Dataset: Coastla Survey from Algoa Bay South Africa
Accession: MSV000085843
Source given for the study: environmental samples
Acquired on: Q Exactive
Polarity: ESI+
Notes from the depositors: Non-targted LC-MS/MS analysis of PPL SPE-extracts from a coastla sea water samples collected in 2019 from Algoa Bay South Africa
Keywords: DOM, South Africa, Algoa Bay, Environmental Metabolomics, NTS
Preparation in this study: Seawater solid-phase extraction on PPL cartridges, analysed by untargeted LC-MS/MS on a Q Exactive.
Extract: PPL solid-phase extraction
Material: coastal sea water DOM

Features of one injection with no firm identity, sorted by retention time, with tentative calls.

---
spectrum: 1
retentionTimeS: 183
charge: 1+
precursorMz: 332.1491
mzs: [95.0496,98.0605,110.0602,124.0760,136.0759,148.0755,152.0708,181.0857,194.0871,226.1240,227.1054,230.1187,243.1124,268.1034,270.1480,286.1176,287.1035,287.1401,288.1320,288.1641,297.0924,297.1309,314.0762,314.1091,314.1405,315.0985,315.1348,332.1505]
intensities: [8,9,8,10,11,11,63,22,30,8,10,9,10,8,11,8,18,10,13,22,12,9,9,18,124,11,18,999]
Mass differences fit H2O to 314.1405. Ion formula C18H22NO5+; adduct and structure open.

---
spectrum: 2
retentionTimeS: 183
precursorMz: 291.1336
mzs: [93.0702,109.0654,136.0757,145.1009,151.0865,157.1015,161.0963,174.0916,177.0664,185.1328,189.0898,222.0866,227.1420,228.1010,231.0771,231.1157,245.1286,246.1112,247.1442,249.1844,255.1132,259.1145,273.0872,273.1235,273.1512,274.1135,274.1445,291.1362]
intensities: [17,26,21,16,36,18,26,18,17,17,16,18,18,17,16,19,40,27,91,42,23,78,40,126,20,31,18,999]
Mass differences fit H2O to 273.1235, 2 H2O to 255.1132, CO2 to 247.1442, CH2O2 to 245.1286. Fragments: 273.1235 C15H17N2O3+, 247.1442 C14H19N2O2+, 245.1286 C14H17N2O2+. Ion C15H19N2O4+, likely [M+H]+ of C15H18N2O4; structure open. (p = 0.75)

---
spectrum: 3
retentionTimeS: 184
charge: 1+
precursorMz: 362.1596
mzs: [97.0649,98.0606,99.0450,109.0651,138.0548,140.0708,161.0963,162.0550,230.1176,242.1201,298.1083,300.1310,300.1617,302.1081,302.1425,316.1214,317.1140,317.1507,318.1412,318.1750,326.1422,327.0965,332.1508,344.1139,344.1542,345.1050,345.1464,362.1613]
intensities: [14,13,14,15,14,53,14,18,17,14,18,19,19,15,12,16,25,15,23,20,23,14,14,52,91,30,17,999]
Mass differences fit CH2O to 332.1508, C5H8O4 to 230.1176. Ion formula probably C19H24NO6+. A better scan would help confirm this.

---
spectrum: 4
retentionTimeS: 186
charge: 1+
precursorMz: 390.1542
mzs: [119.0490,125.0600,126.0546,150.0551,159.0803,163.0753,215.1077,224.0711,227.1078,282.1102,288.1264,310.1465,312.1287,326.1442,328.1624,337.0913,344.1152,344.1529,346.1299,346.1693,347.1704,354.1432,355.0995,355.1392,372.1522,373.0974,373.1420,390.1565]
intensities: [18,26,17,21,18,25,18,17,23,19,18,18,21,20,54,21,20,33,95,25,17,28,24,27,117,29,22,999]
Ion formula probably C20H24NO7+. A better scan would help confirm this.

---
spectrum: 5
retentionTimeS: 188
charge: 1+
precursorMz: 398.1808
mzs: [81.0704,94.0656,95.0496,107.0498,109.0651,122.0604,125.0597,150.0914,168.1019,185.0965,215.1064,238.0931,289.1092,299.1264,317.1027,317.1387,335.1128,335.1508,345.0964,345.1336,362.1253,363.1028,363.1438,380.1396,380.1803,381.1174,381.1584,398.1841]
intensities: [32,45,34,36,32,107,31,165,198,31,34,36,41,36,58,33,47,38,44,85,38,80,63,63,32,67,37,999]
Mass differences fit H2O + NH3 to 363.1438. Ion C19H28NO8+, likely [M+H]+ of C19H27NO8; structure open. (p = 0.80)

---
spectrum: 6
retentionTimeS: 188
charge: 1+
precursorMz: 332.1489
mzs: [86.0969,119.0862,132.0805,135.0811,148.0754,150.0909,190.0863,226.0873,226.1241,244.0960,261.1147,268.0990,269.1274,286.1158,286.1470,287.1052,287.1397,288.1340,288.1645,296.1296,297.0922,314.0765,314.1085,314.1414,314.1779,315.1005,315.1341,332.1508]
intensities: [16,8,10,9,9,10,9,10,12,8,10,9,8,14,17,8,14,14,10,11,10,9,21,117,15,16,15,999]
Ion C18H22NO5+, likely [M+H]+ of C18H21NO5; structure open.

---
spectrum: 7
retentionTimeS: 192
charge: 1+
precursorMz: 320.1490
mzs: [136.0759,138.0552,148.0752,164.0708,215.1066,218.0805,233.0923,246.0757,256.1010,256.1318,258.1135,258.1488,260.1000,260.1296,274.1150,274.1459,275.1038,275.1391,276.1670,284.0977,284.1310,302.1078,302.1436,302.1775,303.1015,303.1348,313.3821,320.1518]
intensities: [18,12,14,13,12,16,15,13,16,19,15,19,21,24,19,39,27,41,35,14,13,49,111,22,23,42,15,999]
Mass differences fit C2H4O2 to 260.1296. Low-mass fragments fit 138.0552 C7H8NO2+, 136.0759 C8H10NO+.

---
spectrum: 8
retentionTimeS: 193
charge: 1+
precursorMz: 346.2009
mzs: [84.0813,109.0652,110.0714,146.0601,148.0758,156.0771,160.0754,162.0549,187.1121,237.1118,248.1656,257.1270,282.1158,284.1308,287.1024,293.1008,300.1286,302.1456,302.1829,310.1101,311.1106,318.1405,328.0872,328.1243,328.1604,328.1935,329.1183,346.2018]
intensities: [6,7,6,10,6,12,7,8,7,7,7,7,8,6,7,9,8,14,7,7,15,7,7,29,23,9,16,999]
Main product ions: 162.0549 C9H8NO2+, 146.0601 C9H8NO+. Ion formula probably C20H28NO4+.

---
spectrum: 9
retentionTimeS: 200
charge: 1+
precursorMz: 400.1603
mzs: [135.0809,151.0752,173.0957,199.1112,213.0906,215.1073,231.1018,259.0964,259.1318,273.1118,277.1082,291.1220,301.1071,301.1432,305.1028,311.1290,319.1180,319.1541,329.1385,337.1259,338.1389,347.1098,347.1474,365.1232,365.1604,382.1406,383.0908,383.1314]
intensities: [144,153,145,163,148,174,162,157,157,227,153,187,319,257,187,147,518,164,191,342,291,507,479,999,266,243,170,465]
Mass differences fit H2O + NH3 to 365.1232. Ion formula probably C18H26NO9+. Another ion of the same compound would help confirm this. (p = 0.79)

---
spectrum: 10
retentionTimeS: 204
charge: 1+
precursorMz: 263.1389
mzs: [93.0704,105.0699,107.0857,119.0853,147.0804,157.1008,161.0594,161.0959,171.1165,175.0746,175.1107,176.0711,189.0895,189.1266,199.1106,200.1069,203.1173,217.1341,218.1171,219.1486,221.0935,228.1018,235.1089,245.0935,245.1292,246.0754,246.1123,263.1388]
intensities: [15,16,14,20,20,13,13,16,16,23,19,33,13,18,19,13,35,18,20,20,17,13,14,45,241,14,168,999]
Mass differences fit NH3 to 246.1123, H2O to 245.1292, C2H4O2 to 203.1173. Ion C14H19N2O3+, likely [M+H]+ of C14H18N2O3; structure open. (p = 0.84)

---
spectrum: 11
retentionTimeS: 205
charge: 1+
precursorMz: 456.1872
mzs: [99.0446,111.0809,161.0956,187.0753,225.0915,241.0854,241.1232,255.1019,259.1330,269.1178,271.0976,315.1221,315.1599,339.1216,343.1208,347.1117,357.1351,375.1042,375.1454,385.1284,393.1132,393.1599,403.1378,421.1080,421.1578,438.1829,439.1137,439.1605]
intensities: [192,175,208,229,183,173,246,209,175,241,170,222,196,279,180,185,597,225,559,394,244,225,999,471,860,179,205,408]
Low-mass fragments fit 111.0809 C7H11O+, 99.0446 C5H7O2+.

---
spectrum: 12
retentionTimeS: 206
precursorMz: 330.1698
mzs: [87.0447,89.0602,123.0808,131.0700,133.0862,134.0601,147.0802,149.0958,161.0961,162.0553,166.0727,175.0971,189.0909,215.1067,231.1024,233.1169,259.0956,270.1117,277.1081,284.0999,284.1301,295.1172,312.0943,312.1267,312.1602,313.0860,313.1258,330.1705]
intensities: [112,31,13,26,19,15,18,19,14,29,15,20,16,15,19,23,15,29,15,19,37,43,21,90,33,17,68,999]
Mass differences fit H2O to 312.1602, C2H6O to 284.1301. Ion C19H24NO4+, likely [M+H]+ of C19H23NO4; structure open. (p = 0.70)

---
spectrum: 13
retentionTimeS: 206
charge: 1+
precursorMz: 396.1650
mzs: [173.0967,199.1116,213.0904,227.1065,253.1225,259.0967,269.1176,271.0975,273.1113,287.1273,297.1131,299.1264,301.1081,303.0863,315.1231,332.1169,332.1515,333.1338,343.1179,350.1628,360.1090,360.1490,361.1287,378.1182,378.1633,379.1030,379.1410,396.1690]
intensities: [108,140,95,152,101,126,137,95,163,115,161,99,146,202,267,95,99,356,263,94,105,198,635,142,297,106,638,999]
Mass differences fit H2O + NH3 to 361.1287.

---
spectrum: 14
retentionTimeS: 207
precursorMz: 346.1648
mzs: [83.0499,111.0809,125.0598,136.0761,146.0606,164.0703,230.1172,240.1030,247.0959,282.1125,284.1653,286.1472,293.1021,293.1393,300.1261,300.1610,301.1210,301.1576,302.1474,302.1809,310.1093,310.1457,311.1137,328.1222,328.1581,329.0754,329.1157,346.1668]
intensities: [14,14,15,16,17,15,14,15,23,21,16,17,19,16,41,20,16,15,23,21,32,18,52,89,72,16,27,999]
Mass differences fit 2 H2O to 310.1457, CH2O2 to 300.1610. Assigned ions: 300.1610 C18H22NO3+, 282.1125 C17H16NO3+, 146.0606 C9H8NO+. Ion formula probably C19H24NO5+.

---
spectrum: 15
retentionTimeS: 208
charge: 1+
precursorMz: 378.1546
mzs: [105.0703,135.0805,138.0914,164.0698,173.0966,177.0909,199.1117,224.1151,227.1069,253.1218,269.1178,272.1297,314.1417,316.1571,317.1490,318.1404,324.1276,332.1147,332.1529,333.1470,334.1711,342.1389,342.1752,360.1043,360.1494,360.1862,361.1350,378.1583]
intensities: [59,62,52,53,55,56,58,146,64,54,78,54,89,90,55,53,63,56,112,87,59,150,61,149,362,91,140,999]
Mass differences fit C2H6O to 332.1147. Low-mass fragments fit 138.0914 C8H12NO+, 105.0703 C8H9+.

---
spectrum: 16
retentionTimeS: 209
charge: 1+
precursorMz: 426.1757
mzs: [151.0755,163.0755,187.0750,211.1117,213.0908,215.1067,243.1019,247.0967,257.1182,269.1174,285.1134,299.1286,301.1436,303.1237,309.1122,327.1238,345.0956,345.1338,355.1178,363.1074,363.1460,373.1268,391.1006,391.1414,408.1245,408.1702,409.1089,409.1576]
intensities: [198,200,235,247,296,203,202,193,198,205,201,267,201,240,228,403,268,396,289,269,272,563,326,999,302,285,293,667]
Fragment formulas: 345.1338 C19H21O6+, 327.1238 C19H19O5+. Ion formula C20H28NO9+; adduct and structure open. (p = 0.92).
Possible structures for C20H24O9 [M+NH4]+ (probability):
Eurycomanone, C=C1C(O)C2(O)OCC34C(CC5C(C)=CC(=O)C(O)C5(C)C23)OC(=O)C(O)C14O: 0.25
something else: 0.75

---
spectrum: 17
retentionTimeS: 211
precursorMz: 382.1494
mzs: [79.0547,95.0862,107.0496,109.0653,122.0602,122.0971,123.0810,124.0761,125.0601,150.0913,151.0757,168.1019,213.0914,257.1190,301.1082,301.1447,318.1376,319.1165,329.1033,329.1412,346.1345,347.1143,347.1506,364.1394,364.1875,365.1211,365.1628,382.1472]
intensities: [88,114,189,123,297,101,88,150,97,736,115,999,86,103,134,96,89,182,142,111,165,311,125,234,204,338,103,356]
Mass differences fit H2O to 364.1394, H2O + NH3 to 347.1143. Ion C18H24NO8+, likely [M+H]+ of C18H23NO8; structure open. (p = 0.82)

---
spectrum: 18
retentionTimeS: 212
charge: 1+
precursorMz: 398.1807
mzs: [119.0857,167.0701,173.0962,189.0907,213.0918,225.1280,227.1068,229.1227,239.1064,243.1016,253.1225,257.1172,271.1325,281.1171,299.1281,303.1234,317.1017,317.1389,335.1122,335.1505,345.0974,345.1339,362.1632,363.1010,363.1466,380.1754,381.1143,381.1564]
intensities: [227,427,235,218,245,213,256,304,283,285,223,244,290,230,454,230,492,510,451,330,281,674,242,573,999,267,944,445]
Mass differences fit NH3 to 381.1564. Ion C19H28NO8+, likely [M+NH4]+ of C19H24O8; structure open. (p = 0.94)

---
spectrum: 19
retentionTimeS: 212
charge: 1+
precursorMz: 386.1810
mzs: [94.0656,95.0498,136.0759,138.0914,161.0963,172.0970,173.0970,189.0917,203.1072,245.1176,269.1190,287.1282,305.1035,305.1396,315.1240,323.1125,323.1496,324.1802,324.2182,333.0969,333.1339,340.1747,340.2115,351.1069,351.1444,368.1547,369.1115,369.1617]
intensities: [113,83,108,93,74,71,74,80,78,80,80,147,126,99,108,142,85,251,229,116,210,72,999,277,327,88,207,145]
Mass differences fit H2O + NH3 to 351.1444. Fragments: 351.1444 C18H23O7+, 324.1802 C17H26NO5+. Ion formula C18H28NO8+; adduct and structure open.
